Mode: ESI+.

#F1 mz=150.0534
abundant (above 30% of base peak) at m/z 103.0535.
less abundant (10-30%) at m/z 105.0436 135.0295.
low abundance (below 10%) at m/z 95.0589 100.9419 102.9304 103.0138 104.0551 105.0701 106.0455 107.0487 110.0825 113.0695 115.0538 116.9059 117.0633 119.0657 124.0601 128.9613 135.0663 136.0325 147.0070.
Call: Ion formula probably C8H8NO2+. Retention time: 270 s.

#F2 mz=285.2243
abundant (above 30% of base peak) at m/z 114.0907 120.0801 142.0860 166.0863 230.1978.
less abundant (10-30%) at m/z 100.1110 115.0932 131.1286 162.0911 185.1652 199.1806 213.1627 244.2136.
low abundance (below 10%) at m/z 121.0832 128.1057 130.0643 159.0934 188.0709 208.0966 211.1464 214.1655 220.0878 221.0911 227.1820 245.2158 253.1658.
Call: Fragments with one fitting formula: 131.1286 C5H15N4+, 100.1110 C6H14N+. No formula scored well. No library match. Retention time: 274 s.

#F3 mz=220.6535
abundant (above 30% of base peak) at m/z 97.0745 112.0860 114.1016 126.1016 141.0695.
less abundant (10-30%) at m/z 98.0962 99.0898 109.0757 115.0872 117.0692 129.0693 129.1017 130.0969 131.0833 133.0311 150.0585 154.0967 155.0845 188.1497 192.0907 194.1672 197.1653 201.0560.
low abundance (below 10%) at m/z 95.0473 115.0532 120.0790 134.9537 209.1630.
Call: No formula scored well. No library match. Retention time: 278 s.

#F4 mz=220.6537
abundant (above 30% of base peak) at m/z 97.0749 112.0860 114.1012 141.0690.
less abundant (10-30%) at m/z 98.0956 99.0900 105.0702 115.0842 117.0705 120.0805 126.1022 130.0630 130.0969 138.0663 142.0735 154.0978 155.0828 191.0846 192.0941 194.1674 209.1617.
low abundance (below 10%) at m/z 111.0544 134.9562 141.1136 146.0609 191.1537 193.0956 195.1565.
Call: No formula scored well. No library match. Retention time: 283 s.

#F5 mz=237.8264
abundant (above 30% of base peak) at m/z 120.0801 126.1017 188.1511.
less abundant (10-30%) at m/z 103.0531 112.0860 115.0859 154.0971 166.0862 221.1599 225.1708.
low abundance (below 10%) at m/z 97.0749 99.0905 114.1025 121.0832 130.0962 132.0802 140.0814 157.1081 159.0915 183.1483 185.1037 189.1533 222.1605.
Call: No formula scored well. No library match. Retention time: 284 s.

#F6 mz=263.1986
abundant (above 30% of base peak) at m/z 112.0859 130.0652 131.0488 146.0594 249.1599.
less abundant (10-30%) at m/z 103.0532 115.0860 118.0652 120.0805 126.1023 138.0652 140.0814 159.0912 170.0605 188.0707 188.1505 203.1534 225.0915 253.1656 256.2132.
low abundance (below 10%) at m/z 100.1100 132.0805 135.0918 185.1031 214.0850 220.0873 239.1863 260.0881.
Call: Fragments with one fitting formula: 115.0860 C5H11N2O+, 100.1100 C6H14N+. No formula scored well. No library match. Retention time: 285 s.

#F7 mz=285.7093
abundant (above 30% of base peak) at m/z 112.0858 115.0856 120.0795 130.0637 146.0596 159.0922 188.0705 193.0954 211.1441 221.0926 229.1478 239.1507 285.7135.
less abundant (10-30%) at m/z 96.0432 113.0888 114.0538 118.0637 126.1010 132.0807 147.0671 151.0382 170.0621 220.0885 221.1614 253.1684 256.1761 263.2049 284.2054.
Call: No formula scored well. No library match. Retention time: 285 s.

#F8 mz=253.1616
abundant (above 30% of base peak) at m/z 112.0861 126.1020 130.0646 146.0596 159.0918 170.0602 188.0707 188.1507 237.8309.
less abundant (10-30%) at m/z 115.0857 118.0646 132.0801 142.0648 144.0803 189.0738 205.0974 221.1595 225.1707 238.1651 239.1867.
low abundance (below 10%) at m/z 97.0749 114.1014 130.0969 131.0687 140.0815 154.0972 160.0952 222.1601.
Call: Fragments with one fitting formula: 115.0857 C5H11N2O+. No formula scored well. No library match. Retention time: 286 s.

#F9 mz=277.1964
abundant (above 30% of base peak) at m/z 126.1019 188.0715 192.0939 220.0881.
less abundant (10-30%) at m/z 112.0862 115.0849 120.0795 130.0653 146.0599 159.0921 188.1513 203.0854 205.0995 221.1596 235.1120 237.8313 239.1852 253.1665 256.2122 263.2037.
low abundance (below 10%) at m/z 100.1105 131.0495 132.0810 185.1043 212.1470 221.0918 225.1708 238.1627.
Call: Fragments with one fitting formula: 115.0849 C5H11N2O+, 100.1105 C6H14N+. No formula scored well. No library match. Retention time: 287 s.

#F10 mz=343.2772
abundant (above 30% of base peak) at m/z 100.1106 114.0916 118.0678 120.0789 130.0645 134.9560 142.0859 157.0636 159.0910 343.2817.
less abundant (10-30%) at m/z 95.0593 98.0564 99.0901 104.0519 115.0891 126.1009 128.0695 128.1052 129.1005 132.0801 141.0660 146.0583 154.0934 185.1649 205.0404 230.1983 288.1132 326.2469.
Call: Ion formula probably C16H35N6O2+. This scan alone may not settle the call. (p = 0.75). Retention time: 294 s.
Peaks: 343.2817 = C16H35N6O2+ (precursor) | 230.1983 = C10H24N5O+ | 185.1649 = C10H21N2O+ | 159.0910 = C10H11N2+ | 157.0636 = C11H9O+ | 146.0583 = C9H8NO+ | 142.0859 = C7H12NO2+ | 141.0660 = C6H9N2O2+ | 132.0801 = C9H10N+ | 130.0645 = C9H8N+ | 129.1005 = C6H13N2O+ | 128.1052 = C7H14NO+ | 128.0695 = C6H10NO2+ | 126.1009 = C6H12N3+ | 120.0789 = C8H10N+ | 114.0916 = C6H12NO+ | 100.1106 = C6H14N+ | 99.0901 = C5H11N2+ | 95.0593 = C5H7N2+

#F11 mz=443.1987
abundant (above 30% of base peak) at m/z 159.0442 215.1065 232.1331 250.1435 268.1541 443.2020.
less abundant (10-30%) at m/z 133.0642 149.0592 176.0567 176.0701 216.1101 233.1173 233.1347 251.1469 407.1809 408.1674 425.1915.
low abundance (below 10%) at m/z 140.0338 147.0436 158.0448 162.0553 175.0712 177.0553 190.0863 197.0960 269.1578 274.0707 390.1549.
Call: Likely Amicoumacin B, CC(C)CC(NC(=O)C(O)C(O)C(N)CC(=O)O)C(O)Cc1cccc(O)c1C(=O)O (C20H30N2O9, [M+H]+). Likely class: Carboxylic acids and derivatives. (p = 0.74). Retention time: 309 s.
Possible structures for C20H30N2O9 [M+H]+ (probability): Amicoumacin B, CC(C)CC(NC(=O)C(O)C(O)C(N)CC(=O)O)C(O)Cc1cccc(O)c1C(=O)O 0.74 | other 0.26
Peaks: 443.2020 = C20H31N2O9+ (precursor) | 425.1915 = C20H29N2O8+ | 408.1674 = C20H26NO8+ | 407.1809 = C20H27N2O7+ | 390.1549 = C20H24NO7+ | 268.1541 = C14H22NO4+ (piece *NC(CC(C)C)C(O)Cc1cccc(O)c1C(=O)O) | 250.1435 = C14H20NO3+ | 233.1173 = C14H17O3+ | 232.1331 = C14H18NO2+ | 215.1065 = C14H15O2+ | 197.0960 = C14H13O+ | 190.0863 = C11H12NO2+ | 177.0553 = C10H9O3+ | 176.0701 = C10H10NO2+ | 175.0712 = C6H11N2O4+ | 162.0553 = C9H8NO2+ | 159.0442 = C10H7O2+ | 158.0448 = C6H8NO4+ | 149.0592 = C9H9O2+ | 147.0436 = C9H7O2+ | 140.0338 = C6H6NO3+ | 133.0642 = C9H9O+

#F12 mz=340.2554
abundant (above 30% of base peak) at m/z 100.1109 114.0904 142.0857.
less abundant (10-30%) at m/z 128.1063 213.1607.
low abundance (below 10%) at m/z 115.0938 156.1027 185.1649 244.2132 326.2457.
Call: Fragments with one fitting formula: 100.1109 C6H14N+. Tentative formulas, best first: C18H34N3O3+ (88% of fragment height). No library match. Retention time: 316 s.

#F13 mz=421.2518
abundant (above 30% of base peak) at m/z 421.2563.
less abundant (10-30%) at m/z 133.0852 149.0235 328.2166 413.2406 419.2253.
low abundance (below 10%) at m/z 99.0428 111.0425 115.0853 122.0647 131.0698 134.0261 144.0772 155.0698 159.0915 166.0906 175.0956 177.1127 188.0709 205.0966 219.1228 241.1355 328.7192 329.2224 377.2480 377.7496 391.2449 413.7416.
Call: Precursor loses CH2O to 391.2449. Fragments with one fitting formula: 115.0853 C5H11N2O+. No formula scored well. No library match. Retention time: 332 s.

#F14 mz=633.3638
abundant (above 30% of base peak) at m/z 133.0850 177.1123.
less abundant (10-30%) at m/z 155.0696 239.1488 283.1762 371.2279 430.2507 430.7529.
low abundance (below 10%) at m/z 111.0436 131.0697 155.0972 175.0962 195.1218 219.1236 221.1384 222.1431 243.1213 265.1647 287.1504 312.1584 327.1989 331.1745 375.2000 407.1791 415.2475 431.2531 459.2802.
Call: Ion formula probably C28H57O15+. (p = 0.58). Retention time: 354 s.
Possible structures for C28H56O15 [M+H]+ (probability): COC(=O)CCOCCOCCOCCOCCOCCOCCOCCOCCOCCOCCOCCOCCO 0.45 | other 0.55
Peaks: 459.2802 = C20H43O11+ | 415.2475 = C18H39O10+ | 371.2279 = C16H35O9+ | 331.1745 = C16H27O7+ | 327.1989 = C14H31O8+ | 287.1504 = C14H23O6+ | 283.1762 = C12H27O7+ | 265.1647 = C12H25O6+ | 243.1213 = C12H19O5+ | 239.1488 = C10H23O6+ | 221.1384 = C10H21O5+ | 219.1236 = C10H19O5+ | 195.1218 = C8H19O5+ | 177.1123 = C8H17O4+ | 175.0962 = C8H15O4+ | 155.0696 = C8H11O3+ | 133.0850 = C6H13O3+ | 131.0697 = C6H11O3+ | 111.0436 = C6H7O2+

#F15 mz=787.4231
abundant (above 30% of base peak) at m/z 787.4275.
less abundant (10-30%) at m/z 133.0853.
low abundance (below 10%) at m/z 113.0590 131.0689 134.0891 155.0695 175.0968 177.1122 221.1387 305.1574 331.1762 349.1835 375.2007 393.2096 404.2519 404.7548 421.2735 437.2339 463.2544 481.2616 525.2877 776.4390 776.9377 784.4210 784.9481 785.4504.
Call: Ion formula probably C36H67O18+. (p = 0.77). Retention time: 368 s.
Peaks: 787.4275 = C36H67O18+ (precursor) | 525.2877 = C24H45O12+ | 481.2616 = C22H41O11+ | 463.2544 = C22H39O10+ | 437.2339 = C20H37O10+ | 393.2096 = C18H33O9+ | 375.2007 = C18H31O8+ | 349.1835 = C16H29O8+ | 331.1762 = C16H27O7+ | 305.1574 = C14H25O7+ | 221.1387 = C10H21O5+ | 177.1122 = C8H17O4+ | 175.0968 = C8H15O4+ | 155.0695 = C8H11O3+ | 133.0853 = C6H13O3+ | 131.0689 = C6H11O3+ | 113.0590 = C6H9O2+

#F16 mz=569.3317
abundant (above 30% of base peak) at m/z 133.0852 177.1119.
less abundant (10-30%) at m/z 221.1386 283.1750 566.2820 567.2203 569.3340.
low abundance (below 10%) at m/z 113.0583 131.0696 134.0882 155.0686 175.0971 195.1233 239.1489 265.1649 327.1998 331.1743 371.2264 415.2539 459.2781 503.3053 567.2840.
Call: Ion formula probably C31H45N4O6+. This ion alone may not settle the call. (p = 0.83). Retention time: 380 s.
Peaks: 569.3340 = C31H45N4O6+ (precursor) | 503.3053 = C28H43N2O6+ | 331.1743 = C17H23N4O3+ | 327.1998 = C15H27N4O4+ | 283.1750 = C13H23N4O3+ | 155.0686 = C8H11O3+ | 131.0696 = C6H11O3+ | 113.0583 = C6H9O2+

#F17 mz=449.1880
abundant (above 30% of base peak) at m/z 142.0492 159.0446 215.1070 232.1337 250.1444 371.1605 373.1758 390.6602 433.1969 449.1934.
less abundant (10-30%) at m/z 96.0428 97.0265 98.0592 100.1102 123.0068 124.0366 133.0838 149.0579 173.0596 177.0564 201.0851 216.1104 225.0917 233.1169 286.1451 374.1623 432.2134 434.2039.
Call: [M+H]+ of C22H28N2O8; a weak lead is CC(=O)NC1CC(=O)OC1C(O)C(=O)NC(CC(C)C)C1Cc2cccc(O)c2C(=O)O1 or something close to it. (p = 0.51). Retention time: 385 s.
Possible structures for C22H28N2O8 [M+H]+ (probability): CC(=O)NC1CC(=O)OC1C(O)C(=O)NC(CC(C)C)C1Cc2cccc(O)c2C(=O)O1 0.35 | CC(=O)OC(C(=O)NC(CC(C)C)C1Cc2cccc(O)c2C(=O)O1)C1OC(=O)CC1N (in silico) 0.04 | other 0.61
Peaks: 449.1934 = C22H29N2O8+ (precursor) | 373.1758 = C20H25N2O5+ | 371.1605 = C20H23N2O5+ | 233.1169 = C14H17O3+ | 232.1337 = C14H18NO2+ | 225.0917 = C15H13O2+ | 215.1070 = C14H15O2+ | 201.0851 = C8H13N2O4+ | 173.0596 = C11H9O2+ | 159.0446 = C10H7O2+ | 149.0579 = C9H9O2+ | 142.0492 = C6H8NO3+ | 133.0838 = C6H13O3+ | 100.1102 = C6H14N+ | 98.0592 = C5H8NO+ | 97.0265 = C5H5O2+ | 96.0428 = C5H6NO+

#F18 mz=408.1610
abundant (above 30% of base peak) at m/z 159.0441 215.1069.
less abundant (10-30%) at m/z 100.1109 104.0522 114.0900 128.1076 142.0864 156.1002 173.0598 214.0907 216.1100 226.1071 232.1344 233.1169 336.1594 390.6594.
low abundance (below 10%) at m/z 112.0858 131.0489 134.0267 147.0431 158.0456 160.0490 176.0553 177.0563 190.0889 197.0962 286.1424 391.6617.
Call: Ion formula probably C20H26NO8+. (p = 0.71). Retention time: 387 s.
Possible structures for C20H25NO8 [M+H]+ (probability): CC(C)CC(NC(=O)C(O)C1OC(=O)CC1O)C1Cc2cccc(O)c2C(=O)O1 (in silico) 0.15 | other 0.85
Peaks: 286.1424 = C17H20NO3+ | 233.1169 = C14H17O3+ | 232.1344 = C14H18NO2+ | 226.1071 = C11H16NO4+ | 215.1069 = C14H15O2+ | 214.0907 = C6H16NO7+ | 197.0962 = C14H13O+ | 176.0553 = C6H10NO5+ | 173.0598 = C11H9O2+ | 159.0441 = C10H7O2+ | 158.0456 = C6H8NO4+ | 156.1002 = C8H14NO2+ | 147.0431 = C9H7O2+ | 142.0864 = C7H12NO2+ | 131.0489 = C9H7O+ | 128.1076 = C7H14NO+ | 114.0900 = C6H12NO+ | 100.1109 = C6H14N+

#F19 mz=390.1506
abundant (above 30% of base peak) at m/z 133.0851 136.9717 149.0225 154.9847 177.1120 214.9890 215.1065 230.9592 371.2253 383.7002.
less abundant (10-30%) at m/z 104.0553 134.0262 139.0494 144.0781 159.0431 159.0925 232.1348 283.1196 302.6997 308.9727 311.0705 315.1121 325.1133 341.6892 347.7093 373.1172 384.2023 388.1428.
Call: Ion formula probably C20H24NO7+. Retention time: 388 s.

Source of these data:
Organism: Photorhabdus or Xenorhabdus
Instrument: impact
Preparation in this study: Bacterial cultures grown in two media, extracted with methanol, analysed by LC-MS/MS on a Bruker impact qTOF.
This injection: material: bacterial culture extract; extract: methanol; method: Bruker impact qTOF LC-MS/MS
Study: PhotoXeno Thai screen
Repository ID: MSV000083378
